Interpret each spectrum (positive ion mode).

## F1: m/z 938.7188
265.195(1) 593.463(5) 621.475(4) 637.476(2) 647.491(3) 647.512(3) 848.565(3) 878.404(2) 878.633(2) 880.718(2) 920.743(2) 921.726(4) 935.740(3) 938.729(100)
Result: Ion formula probably C59H97NNaO6+. Another ion of the same compound would help confirm this. Elutes at 9.5 min.

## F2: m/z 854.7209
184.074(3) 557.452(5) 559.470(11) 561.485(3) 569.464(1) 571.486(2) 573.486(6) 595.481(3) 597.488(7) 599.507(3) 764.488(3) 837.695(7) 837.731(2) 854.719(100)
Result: Ion formula probably C54H96NO6+. This scan alone may not settle the call. Elutes at 9.7 min.

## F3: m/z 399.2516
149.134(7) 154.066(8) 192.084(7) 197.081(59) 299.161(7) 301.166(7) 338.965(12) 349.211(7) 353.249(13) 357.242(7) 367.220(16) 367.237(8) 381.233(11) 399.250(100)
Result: Neutral losses: C2H2O to 357.242. Formula: undetermined. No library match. Elutes at 10.0 min.

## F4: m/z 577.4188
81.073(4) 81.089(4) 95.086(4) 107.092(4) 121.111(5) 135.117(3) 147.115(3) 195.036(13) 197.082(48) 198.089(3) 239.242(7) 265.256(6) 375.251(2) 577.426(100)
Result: Low-mass fragments fit 135.117 C10H15+, 95.086 C7H11+. Formula: undetermined. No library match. Elutes at 10.0 min.

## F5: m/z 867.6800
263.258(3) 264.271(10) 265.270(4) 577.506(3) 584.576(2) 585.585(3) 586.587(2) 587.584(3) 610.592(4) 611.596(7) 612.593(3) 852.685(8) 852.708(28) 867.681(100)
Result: Ion formula C53H96KO6+; adduct and structure open. Another ion of the same compound would help confirm this. Elutes at 10.2 min.

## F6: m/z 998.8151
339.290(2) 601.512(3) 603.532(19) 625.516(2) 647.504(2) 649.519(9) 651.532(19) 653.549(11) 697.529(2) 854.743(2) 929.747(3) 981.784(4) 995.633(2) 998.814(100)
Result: Ion formula C65H108NO6+; adduct and structure open. This scan alone may not settle the call. Elutes at 10.3 min.

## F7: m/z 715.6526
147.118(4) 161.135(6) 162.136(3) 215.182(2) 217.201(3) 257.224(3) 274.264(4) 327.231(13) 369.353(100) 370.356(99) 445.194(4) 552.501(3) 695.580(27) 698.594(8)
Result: Formula candidates: C42H87N2O6+, score 0.15. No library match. Elutes at 10.5 min.

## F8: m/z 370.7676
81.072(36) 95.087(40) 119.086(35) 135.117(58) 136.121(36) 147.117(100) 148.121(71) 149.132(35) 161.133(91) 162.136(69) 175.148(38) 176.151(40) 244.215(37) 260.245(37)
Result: Low-mass fragments fit 161.133 C12H17+, 149.132 C11H17+, 147.117 C11H15+, 135.117 C10H15+, 119.086 C9H11+. Formula: undetermined. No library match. Elutes at 10.7 min.

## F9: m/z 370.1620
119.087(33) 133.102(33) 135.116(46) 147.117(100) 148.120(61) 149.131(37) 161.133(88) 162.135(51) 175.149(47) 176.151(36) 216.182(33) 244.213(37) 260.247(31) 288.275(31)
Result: Low-mass fragments fit 161.133 C12H17+, 147.117 C11H15+. Formula: undetermined. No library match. Elutes at 10.7 min.

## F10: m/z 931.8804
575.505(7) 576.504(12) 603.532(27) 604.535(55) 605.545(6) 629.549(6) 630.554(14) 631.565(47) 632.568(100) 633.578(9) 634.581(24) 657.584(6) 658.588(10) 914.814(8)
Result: Ion formula probably C59H115N2O5+. Another ion of the same compound would help confirm this. Elutes at 10.9 min.

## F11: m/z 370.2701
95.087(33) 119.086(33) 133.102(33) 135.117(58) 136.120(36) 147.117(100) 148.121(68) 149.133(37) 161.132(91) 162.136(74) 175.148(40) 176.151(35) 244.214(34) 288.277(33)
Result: Low-mass fragments fit 161.132 C12H17+, 149.133 C11H17+, 147.117 C11H15+, 135.117 C10H15+, 133.102 C10H13+, 119.086 C9H11+. Formula: undetermined. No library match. Elutes at 10.9 min.

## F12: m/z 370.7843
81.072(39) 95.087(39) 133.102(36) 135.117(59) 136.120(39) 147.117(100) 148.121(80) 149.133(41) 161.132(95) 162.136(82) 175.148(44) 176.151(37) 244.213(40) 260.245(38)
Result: Low-mass fragments fit 161.132 C12H17+, 149.133 C11H17+, 147.117 C11H15+, 135.117 C10H15+, 133.102 C10H13+. Formula: undetermined. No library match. Elutes at 10.9 min.

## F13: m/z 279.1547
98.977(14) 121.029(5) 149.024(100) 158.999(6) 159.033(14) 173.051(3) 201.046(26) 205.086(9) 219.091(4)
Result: Reads as calcium adduct ion (CaC10H27N2O4+). Elutes at 12.1 min.

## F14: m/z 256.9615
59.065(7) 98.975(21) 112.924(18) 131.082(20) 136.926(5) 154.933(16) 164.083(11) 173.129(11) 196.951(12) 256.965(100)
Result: Formula: undetermined. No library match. Elutes at 13.1 min.

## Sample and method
Organism listed for the study: Homo sapiens/Rattus norvegicus
Method: QTOF positive mode
Data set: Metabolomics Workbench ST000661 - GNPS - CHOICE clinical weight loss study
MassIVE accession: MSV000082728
